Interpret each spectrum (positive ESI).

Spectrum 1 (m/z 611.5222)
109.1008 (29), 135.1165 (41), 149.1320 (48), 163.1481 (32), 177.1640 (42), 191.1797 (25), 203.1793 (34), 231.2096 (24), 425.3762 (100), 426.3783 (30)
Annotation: Ranked ion formulas (unconfirmed): C41H71OS+ 0.19. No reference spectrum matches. tR 1029 s.

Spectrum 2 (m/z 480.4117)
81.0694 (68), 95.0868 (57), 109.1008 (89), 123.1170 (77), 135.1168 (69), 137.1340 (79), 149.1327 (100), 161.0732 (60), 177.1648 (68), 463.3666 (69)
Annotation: By mass alone: 149.1327 C11H17+, 137.1340 C10H17+, 95.0868 C7H11+. No confident formula. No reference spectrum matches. tR 1019 s.

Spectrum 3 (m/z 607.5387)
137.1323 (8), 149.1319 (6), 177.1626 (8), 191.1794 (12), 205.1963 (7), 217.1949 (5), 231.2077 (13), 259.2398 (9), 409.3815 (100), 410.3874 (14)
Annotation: Ranked ion formulas (unconfirmed): C37H71N2O4+ 0.21. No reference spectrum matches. tR 1048 s.

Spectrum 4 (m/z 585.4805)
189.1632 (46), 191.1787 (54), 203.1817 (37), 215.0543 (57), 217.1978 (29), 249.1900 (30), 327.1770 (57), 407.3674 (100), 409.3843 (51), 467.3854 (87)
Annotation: No confident formula. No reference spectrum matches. tR 1002 s.

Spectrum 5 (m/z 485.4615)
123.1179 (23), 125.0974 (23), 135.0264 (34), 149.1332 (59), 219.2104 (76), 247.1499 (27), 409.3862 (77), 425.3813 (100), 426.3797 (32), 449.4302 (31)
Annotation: By mass alone: 149.1332 C11H17+, 125.0974 C8H13O+, 123.1179 C9H15+. No confident formula. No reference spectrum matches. tR 1052 s.

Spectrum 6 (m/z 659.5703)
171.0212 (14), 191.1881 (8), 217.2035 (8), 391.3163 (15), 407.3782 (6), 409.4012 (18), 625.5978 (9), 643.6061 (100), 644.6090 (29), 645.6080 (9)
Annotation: No confident formula. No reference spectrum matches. tR 1200 s.

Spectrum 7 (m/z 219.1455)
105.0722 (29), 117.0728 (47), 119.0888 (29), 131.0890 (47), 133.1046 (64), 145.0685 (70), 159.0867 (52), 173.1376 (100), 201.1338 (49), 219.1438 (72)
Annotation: Neutral losses: H2O to 201.1338. No confident formula. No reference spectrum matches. tR 1199 s.

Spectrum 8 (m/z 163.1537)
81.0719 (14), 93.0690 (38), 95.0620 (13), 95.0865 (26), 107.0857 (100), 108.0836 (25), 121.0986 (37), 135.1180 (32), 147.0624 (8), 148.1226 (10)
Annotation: No confident formula. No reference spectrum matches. tR 1019 s.

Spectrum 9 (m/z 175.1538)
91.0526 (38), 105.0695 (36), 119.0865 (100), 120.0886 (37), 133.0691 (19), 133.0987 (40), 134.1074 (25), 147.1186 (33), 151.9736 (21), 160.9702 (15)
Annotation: No confident formula. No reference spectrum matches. tR 1030 s.

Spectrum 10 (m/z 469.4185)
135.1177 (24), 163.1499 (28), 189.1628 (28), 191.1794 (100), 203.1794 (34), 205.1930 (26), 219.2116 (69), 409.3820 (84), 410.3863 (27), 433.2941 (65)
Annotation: By mass alone: 135.1177 C10H15+. Ranked ion formulas (unconfirmed): C31H53N2O+ 0.08. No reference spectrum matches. tR 1153 s.

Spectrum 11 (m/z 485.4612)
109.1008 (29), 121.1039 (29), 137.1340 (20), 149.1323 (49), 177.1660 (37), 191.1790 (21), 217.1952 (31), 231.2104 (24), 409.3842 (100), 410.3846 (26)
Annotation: By mass alone: 137.1340 C10H17+. No confident formula. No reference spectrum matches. tR 991 s.

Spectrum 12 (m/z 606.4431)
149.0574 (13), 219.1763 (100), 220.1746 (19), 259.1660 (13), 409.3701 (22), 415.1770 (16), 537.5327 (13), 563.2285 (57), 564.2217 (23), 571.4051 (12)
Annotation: Neutral losses: H2O + NH3 to 571.4051. No confident formula. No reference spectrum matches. tR 1112 s.

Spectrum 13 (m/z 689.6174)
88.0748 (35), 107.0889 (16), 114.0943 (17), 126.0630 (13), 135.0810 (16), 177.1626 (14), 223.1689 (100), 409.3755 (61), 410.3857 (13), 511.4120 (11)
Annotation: Ion formula probably C48H81O2+. This ion alone may not settle the call. Confidence 0.57. tR 1094 s.

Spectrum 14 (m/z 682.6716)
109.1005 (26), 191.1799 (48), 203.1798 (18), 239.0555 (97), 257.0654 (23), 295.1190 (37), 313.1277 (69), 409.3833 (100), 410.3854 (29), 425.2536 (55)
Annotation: No confident formula. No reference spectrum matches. tR 1108 s.

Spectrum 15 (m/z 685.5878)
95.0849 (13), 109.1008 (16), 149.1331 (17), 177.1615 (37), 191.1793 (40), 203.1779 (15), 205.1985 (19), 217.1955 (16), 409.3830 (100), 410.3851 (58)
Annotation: Ion formula probably C46H78NaO2+. This ion alone may not settle the call. Confidence 0.73. tR 1176 s.

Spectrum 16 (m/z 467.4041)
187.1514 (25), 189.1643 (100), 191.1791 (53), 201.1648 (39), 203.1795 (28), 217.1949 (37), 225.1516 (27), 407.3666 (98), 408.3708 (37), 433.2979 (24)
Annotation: No confident formula. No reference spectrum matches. tR 1066 s.

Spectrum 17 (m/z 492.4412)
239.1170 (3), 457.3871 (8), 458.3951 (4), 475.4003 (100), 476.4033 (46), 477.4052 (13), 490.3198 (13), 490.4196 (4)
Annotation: Ranked ion formulas (unconfirmed): C31H58NO3+ 0.54. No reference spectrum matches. tR 984 s.

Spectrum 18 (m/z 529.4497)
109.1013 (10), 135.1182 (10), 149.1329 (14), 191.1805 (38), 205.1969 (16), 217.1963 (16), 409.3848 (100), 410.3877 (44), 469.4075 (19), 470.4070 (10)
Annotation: By mass alone: 149.1329 C11H17+, 135.1182 C10H15+. No confident formula. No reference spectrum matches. tR 1139 s.

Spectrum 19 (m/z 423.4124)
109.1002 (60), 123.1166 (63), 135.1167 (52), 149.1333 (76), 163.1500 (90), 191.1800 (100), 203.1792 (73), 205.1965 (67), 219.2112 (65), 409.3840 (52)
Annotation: By mass alone: 149.1333 C11H17+. No confident formula. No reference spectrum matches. tR 1022 s.

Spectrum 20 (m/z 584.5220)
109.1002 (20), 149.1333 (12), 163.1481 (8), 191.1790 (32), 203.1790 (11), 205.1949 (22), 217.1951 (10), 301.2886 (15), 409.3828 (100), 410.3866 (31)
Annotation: By mass alone: 149.1333 C11H17+. Ranked ion formulas (unconfirmed): C42H66N+ 0.16. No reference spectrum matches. tR 1031 s.

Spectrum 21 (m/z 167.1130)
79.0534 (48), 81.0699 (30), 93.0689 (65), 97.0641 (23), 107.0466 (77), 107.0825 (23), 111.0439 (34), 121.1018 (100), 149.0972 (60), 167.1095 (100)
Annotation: No confident formula. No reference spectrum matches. tR 1118 s.

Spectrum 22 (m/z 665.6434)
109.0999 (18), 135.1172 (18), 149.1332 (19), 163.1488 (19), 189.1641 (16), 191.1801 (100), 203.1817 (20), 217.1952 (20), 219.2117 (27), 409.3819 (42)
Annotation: By mass alone: 163.1488 C12H19+, 149.1332 C11H17+, 135.1172 C10H15+. No confident formula. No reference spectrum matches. tR 1108 s.

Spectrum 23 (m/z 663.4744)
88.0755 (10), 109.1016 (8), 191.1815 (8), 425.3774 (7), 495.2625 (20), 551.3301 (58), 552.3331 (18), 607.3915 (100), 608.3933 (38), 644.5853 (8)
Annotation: By mass alone: 109.1016 C8H13+, 88.0755 C4H10NO+. No confident formula. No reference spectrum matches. tR 1160 s.

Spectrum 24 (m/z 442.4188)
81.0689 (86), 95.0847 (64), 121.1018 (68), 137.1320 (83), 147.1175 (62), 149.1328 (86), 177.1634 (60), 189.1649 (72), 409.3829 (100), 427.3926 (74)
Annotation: By mass alone: 149.1328 C11H17+. No confident formula. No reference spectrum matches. tR 975 s.

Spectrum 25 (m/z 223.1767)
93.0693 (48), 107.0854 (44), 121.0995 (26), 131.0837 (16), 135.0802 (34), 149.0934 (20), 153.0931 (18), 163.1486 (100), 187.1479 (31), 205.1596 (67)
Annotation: No confident formula. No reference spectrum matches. tR 1106 s.

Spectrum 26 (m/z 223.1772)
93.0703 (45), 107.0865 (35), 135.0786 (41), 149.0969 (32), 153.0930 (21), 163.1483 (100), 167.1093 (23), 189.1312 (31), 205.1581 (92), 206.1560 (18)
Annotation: No confident formula. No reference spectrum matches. tR 1134 s.

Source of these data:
Source given for the study: eudicotyledons
Instrument: Maxis II q-TOF
Preparation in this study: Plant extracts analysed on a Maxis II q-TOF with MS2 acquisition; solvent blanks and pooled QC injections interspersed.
Title: Various plant parts
